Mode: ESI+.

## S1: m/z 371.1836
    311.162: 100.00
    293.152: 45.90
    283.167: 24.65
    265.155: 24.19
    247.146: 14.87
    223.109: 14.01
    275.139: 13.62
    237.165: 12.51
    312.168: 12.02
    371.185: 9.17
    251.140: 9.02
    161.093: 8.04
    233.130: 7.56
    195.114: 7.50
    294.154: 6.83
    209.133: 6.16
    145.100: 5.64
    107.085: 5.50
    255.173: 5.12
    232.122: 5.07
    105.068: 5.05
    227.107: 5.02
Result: Tentative composition C22H27O5+. May be an in-source fragment. Estimated probability 0.89. Eluted at 5.8 min.
Peak formulas, by exact mass: 371.185 = C22H27O5+ precursor | 311.162 = C20H23O3+ loss of C2H4O2 | 293.152 = C20H21O2+ loss of C2H6O3 | 283.167 = C19H23O2+ loss of C3H4O3 | 255.173 = C18H23O+ loss of C4H4O4 | 247.146 = C19H19+ loss of C3H8O5 | 233.130 = C18H17+ loss of C4H10O5 | 145.100 = C11H13+ | 107.085 = C8H11+

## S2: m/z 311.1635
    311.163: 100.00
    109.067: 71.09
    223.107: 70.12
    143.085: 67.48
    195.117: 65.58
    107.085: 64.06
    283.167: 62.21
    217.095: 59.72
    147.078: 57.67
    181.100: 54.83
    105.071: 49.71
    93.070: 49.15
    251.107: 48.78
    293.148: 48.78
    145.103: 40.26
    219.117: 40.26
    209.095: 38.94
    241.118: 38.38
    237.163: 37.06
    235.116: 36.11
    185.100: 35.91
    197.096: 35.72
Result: Tentative composition C20H23O3+. This scan alone may not settle the call. Eluted at 5.8 min.

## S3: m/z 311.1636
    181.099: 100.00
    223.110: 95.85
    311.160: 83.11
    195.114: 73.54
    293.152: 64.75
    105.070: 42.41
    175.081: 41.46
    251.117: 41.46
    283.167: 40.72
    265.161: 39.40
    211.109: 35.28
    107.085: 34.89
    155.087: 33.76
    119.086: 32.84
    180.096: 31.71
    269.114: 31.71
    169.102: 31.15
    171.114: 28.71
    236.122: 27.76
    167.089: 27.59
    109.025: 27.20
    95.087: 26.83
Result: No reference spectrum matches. Formula: undetermined. Precursor loses H2O to 293.152. By mass alone: 107.085 C8H11+, 105.070 C8H9+. Eluted at 5.8 min.

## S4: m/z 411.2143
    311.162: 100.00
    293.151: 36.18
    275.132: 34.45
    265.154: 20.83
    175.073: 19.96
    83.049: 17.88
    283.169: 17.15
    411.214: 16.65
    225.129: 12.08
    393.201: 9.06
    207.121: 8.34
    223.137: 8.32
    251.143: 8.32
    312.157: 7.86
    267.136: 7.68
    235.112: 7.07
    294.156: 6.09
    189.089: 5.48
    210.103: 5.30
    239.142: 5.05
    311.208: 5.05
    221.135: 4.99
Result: Tentative composition C25H31O5+. The call may need more than this one scan. Estimated probability 0.54. Eluted at 5.8 min.
Peak formulas, by exact mass: 411.214 = C25H31O5+ precursor | 311.162 = C20H23O3+ loss of C5H8O2 | 293.151 = C20H21O2+ loss of C5H10O3 | 267.136 = C18H19O2+ loss of C7H12O3 | 239.142 = C17H19O+ loss of C8H12O4 | 207.121 = C9H19O5+ | 189.089 = C12H13O2+ | 83.049 = C5H7O+

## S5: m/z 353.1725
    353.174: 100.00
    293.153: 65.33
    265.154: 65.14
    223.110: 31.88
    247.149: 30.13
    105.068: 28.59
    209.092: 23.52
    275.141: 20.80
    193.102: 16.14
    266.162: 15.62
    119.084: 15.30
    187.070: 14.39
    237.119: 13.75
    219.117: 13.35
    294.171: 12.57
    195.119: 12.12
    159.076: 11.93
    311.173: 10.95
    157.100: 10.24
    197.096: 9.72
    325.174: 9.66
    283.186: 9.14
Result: Tentative composition C22H25O4+. Eluted at 5.8 min.

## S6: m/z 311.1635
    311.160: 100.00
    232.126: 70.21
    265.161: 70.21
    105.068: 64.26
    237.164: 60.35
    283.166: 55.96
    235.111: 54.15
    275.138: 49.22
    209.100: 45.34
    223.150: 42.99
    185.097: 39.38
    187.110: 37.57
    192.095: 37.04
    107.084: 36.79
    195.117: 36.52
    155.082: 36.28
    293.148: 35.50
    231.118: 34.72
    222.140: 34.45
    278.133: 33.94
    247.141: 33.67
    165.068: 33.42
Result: Tentative composition C20H23O3+. This scan alone may not settle the call. Eluted at 5.9 min.

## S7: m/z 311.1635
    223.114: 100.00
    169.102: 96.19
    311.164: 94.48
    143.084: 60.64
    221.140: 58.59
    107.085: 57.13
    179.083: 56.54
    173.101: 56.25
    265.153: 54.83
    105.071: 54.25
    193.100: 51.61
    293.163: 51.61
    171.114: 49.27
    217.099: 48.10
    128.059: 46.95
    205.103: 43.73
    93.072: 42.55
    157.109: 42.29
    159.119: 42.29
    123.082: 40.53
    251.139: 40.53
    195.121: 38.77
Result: Tentative composition C20H23O3+. This scan alone may not settle the call. Some main peaks are unassigned, so the spectrum may be mixed. Eluted at 5.9 min.

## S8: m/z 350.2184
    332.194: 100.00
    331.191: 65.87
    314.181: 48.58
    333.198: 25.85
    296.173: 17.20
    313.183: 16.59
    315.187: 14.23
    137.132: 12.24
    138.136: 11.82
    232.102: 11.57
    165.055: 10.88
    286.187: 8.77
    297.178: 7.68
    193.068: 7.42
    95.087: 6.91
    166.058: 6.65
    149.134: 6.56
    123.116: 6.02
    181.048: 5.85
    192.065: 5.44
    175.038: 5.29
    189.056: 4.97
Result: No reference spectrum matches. Formula: undetermined. By mass alone: 137.132 C10H17+, 123.116 C9H15+. Eluted at 5.9 min.

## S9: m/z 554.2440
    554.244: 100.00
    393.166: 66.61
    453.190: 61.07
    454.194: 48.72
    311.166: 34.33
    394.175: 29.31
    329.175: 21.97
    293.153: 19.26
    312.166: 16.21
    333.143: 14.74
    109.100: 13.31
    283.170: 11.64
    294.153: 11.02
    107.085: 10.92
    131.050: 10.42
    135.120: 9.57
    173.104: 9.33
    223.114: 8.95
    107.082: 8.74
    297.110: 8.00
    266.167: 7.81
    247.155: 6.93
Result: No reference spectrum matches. Formula: undetermined. By mass alone: 109.100 C8H13+, 107.085 C8H11+. Eluted at 5.9 min.

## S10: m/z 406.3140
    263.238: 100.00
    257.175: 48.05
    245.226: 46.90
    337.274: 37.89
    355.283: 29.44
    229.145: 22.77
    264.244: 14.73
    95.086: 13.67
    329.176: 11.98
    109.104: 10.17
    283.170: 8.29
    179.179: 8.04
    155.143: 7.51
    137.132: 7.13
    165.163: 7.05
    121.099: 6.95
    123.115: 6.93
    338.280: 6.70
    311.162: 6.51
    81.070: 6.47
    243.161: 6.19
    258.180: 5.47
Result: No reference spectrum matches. Formula: undetermined. By mass alone: 165.163 C12H21+, 137.132 C10H17+, 81.070 C6H9+. Eluted at 6.0 min.

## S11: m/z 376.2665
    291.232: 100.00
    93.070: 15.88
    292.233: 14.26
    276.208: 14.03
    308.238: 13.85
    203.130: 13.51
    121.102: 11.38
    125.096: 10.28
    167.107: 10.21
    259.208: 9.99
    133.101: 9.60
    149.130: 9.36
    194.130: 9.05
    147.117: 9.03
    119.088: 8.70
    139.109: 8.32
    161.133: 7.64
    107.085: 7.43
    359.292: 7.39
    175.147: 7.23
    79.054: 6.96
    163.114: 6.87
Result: Tentative composition C19H38NO6+. This scan alone may not settle the call. Eluted at 6.0 min.

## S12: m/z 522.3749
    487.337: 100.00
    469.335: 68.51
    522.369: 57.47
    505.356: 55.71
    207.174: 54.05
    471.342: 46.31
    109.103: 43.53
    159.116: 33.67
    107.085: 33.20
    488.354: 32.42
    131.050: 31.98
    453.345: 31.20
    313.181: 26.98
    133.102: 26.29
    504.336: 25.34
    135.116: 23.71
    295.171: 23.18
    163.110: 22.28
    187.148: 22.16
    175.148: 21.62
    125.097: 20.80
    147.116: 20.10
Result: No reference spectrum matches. Formula: undetermined. Precursor loses H2O + NH3 to 487.337. By mass alone: 159.116 C12H15+, 147.116 C11H15+, 135.116 C10H15+, 107.085 C8H11+. Eluted at 6.0 min.

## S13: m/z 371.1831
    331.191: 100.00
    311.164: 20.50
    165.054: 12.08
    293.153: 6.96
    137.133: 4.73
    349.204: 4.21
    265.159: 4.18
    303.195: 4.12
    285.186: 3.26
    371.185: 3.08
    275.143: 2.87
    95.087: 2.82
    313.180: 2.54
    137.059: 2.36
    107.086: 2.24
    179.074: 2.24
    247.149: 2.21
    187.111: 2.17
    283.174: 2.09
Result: Tentative composition C22H27O5+. Another ion of the same compound would help confirm this. Eluted at 6.0 min.

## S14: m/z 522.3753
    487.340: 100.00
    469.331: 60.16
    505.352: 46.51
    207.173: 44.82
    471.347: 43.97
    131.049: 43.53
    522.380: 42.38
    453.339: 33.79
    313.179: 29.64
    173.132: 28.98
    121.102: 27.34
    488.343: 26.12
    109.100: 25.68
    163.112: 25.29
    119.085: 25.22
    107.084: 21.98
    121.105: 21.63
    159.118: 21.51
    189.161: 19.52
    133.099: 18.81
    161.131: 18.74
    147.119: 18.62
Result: Tentative composition C30H52NO6+. This scan alone may not settle the call. Eluted at 6.0 min.

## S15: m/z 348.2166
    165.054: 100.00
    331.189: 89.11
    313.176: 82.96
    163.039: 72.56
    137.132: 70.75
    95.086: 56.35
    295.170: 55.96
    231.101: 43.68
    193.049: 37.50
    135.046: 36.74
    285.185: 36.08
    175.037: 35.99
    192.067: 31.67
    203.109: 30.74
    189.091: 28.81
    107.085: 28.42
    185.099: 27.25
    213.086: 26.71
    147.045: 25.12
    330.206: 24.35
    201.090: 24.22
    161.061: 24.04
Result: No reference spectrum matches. Formula: undetermined. Precursor loses NH3 to 331.189, H2O to 330.206. By mass alone: 137.132 C10H17+, 107.085 C8H11+. Eluted at 6.0 min.

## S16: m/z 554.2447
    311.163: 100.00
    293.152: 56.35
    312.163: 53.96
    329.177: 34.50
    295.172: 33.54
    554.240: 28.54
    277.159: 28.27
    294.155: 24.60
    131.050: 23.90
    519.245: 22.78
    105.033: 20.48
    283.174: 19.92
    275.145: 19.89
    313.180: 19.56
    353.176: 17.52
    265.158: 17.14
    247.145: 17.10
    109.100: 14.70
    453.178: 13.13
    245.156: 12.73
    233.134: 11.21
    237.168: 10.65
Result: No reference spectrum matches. Formula: undetermined. By mass alone: 109.100 C8H13+. Eluted at 6.0 min.

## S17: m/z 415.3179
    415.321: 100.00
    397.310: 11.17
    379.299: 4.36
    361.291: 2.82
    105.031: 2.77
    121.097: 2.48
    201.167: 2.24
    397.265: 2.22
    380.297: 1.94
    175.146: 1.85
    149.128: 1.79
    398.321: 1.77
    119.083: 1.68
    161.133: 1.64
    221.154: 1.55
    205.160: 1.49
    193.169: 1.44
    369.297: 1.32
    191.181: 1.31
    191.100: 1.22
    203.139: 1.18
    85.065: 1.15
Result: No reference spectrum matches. Formula: undetermined. By mass alone: 85.065 C5H9O+. Eluted at 6.0 min.

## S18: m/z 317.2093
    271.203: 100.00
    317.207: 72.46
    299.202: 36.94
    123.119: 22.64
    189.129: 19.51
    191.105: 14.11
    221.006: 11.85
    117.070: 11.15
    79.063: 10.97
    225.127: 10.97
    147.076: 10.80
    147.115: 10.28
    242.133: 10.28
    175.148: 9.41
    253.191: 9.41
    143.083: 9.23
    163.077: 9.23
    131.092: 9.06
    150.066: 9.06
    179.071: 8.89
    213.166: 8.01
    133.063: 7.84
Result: Likely formula C20H28O3 ([M+H]+, ion C20H29O3+). Eluted at 6.0 min.

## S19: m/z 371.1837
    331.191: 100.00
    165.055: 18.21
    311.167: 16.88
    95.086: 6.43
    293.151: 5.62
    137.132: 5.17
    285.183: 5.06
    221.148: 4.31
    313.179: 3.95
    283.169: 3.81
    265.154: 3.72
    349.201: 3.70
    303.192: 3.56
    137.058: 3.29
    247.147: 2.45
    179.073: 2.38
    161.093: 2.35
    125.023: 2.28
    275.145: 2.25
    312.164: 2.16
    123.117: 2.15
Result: Tentative composition C22H27O5+. May be an in-source fragment. Eluted at 6.1 min.

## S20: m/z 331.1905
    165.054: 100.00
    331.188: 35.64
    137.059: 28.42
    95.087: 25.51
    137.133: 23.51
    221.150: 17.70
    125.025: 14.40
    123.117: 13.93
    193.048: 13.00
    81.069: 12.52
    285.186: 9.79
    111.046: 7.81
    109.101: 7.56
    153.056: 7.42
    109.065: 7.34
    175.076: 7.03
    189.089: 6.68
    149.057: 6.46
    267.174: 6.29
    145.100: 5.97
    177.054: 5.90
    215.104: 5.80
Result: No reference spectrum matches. Formula: undetermined. By mass alone: 145.100 C11H13+, 109.101 C8H13+, 81.069 C6H9+. Eluted at 6.1 min.

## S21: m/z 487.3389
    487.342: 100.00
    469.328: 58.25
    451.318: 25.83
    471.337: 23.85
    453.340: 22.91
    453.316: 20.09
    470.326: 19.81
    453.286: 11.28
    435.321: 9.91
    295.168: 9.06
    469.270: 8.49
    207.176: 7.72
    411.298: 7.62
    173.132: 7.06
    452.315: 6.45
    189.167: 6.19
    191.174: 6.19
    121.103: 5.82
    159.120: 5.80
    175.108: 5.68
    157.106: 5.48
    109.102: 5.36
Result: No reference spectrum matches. Formula: undetermined. Precursor loses H2O to 469.328, 2 H2O to 451.318. Eluted at 6.1 min.

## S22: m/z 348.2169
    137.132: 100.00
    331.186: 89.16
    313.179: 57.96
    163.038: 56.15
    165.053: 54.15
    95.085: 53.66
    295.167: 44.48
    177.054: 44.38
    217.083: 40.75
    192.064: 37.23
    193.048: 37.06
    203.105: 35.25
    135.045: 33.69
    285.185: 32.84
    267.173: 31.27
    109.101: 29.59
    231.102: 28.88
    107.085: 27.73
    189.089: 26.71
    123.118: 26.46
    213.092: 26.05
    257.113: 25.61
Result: Tentative composition C20H30NO4+. Estimated probability 0.82. Eluted at 6.1 min.
Peak formulas, by exact mass: 313.179 = C20H25O3+ loss of H2O + NH3 | 295.167 = C20H23O2+ loss of 2 H2O + NH3 | 267.173 = C19H23O+ loss of CH7NO3 | 203.105 = C13H15O2+ loss of C7H15NO2 | 193.048 = C10H9O4+ loss of C10H21N | 192.064 = C10H10NO3+ loss of C10H20O | 177.054 = C10H9O3+ loss of C10H21NO | 165.053 = C9H9O3+ loss of C11H21NO | 163.038 = C9H7O3+ loss of C11H23NO | 137.132 = C10H17+ | 107.085 = C8H11+ | 95.085 = C7H11+

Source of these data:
Sample origin: Euphorbia abdelkuri
Mass spectrometer: maXis
Extract: ethyl acetate then acetonitrile
Method: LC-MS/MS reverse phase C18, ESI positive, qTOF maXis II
Setting: botanical garden greenhouse
Material: whole plant, pooled specimens
Title: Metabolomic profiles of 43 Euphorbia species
